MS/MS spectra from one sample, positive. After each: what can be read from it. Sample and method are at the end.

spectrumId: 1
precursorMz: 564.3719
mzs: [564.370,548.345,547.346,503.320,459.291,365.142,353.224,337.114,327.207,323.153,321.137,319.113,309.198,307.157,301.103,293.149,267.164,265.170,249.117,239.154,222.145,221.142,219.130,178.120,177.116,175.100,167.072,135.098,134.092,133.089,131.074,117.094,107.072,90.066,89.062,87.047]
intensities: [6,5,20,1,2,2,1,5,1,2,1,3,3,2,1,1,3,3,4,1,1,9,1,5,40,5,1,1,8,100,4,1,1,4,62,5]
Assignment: Tentative composition C28H54NO10+. The call may need more than this one scan. Confidence 0.54. Elutes at 3.3 min.
Peak formulas, by exact mass: 564.370 C28H54NO10+ precursor; 548.345 C27H50NO10+ (CH4 lost); 547.346 C28H51O10+ (NH3 lost); 337.114 C13H21O10+

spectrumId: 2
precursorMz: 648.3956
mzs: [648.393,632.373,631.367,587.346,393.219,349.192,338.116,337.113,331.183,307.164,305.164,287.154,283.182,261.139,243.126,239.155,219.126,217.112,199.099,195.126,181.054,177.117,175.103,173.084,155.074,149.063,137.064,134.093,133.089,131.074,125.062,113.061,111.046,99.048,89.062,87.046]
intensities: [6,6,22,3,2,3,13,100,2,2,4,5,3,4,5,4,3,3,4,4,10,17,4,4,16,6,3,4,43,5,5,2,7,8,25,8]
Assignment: Losses from the precursor: NH3 to 631.367. By mass alone: 111.046 C6H7O2+. Formula: undetermined. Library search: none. Elutes at 3.4 min.

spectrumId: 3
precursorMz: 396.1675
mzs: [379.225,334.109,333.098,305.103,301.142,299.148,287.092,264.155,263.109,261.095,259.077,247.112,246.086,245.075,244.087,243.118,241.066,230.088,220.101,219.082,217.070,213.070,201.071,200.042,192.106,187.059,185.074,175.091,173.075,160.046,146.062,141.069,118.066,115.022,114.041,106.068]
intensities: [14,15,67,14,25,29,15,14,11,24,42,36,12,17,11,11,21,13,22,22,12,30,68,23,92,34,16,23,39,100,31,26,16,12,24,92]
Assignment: Losses from the precursor: C3H9NO2 to 305.103. Formula: undetermined. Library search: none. Elutes at 3.4 min.

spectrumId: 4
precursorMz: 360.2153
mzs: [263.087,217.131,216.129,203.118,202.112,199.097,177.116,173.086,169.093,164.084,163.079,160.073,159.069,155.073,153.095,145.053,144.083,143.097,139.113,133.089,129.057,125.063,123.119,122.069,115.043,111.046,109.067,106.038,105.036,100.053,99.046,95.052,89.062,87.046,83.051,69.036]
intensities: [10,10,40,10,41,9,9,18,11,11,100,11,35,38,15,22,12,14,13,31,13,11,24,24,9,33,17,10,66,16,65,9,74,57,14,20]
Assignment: By mass alone: 123.119 C9H15+, 111.046 C6H7O2+, 109.067 C7H9O+, 99.046 C5H7O2+, 87.046 C4H7O2+. Formula: undetermined. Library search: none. Elutes at 3.5 min.

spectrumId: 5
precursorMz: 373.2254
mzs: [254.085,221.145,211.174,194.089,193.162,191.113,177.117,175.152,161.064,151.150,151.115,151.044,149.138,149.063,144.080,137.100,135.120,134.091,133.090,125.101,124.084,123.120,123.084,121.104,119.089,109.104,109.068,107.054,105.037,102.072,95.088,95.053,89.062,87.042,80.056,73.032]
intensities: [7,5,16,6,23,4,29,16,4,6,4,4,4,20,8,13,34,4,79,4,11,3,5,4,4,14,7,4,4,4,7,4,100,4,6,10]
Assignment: Tentative composition C19H33O7+. Some main peaks are unassigned, so the spectrum may be mixed. Elutes at 3.6 min.

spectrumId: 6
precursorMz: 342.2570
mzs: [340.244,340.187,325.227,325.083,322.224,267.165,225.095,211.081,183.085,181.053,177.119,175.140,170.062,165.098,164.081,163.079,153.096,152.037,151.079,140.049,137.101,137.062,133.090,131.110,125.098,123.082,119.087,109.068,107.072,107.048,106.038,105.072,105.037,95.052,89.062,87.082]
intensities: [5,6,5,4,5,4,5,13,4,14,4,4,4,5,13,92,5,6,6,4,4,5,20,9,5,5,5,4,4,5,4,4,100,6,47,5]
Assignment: By mass alone: 125.098 C8H13O+, 87.082 C5H11O+. Formula: undetermined. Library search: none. Elutes at 3.6 min.

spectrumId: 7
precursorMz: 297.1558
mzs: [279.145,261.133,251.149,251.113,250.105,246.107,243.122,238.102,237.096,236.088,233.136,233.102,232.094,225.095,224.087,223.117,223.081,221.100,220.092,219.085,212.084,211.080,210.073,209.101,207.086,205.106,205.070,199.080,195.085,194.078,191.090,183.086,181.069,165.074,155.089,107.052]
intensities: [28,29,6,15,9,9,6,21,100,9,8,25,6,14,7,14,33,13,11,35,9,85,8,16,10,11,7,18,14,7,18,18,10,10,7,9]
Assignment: Likely metal adduct ion. Confidence 0.77. Elutes at 3.6 min.

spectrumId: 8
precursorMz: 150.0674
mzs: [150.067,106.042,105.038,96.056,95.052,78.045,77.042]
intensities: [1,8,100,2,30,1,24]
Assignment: C7H8N3O+; most likely C7H7N3O as [M+H]+. No structure assigned. Some main peaks are unassigned, so the spectrum may be mixed. Elutes at 3.7 min.

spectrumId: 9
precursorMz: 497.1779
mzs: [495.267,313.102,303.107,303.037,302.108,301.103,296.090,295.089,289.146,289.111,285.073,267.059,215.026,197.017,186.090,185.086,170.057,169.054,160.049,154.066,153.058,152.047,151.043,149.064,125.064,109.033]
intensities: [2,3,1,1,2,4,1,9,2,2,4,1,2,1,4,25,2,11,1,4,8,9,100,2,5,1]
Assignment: Tentative formulas, best first: C22H29N2O11+, score 0.09. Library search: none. Elutes at 3.8 min.

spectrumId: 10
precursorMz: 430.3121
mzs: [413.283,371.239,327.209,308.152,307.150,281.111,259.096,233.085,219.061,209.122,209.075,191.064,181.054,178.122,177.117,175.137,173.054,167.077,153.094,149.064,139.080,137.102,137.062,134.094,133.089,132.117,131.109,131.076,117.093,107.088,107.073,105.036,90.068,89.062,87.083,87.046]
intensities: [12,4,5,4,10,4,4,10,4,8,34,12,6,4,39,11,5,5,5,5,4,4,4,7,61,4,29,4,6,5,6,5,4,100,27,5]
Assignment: Losses from the precursor: NH3 to 413.283. By mass alone: 173.054 C6H9N2O4+. Formula: undetermined. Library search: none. Elutes at 3.8 min.

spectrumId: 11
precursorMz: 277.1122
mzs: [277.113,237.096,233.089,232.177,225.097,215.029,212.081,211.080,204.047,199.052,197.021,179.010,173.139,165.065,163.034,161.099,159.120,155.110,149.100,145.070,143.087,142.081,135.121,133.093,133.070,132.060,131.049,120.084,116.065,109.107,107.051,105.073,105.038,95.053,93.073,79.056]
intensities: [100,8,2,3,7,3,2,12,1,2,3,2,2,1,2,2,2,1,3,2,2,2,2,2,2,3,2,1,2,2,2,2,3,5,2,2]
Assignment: Losses from the precursor: C5H8O4 to 145.070. By mass alone: 79.056 C6H7+. Formula: undetermined. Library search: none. Elutes at 3.9 min.

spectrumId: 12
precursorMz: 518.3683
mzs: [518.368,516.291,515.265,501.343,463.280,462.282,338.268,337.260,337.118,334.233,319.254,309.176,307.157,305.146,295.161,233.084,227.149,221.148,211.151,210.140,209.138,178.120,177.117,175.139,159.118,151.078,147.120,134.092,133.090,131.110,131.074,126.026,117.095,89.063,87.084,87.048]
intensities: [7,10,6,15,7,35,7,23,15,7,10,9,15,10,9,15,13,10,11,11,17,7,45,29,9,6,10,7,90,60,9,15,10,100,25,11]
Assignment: Losses from the precursor: NH3 to 501.343. By mass alone: 159.118 C12H15+. Formula: undetermined. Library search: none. Elutes at 4.0 min.

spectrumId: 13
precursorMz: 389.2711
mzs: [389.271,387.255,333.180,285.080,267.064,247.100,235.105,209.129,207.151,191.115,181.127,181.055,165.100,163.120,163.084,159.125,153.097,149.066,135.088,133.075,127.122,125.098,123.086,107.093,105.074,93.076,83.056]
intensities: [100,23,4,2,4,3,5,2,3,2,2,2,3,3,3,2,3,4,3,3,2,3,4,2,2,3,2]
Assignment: Tentative composition C24H37O4+. A better scan would help confirm this. Elutes at 4.3 min.

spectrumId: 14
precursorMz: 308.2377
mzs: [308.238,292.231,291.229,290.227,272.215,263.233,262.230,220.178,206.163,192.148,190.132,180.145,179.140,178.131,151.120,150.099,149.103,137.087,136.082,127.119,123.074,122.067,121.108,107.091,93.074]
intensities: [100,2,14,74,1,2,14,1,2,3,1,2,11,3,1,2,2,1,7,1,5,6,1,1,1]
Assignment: Losses from the precursor: H2O to 290.227, CH2O2 to 262.230. Formula: undetermined. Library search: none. Elutes at 4.3 min.

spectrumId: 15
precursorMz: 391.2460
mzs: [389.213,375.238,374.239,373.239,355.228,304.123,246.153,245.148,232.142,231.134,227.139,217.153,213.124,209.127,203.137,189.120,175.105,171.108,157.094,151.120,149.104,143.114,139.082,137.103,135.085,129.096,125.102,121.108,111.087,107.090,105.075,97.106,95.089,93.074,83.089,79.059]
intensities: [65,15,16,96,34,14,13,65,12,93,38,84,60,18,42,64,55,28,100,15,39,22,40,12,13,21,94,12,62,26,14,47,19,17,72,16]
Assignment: Tentative composition C21H36NaO5+. Another ion of the same compound would help confirm this. Some main peaks are unassigned, so the spectrum may be mixed. Elutes at 4.4 min.

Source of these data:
Organism or sample type: Homo sapiens
Mass spectrometer: maXis
Preparation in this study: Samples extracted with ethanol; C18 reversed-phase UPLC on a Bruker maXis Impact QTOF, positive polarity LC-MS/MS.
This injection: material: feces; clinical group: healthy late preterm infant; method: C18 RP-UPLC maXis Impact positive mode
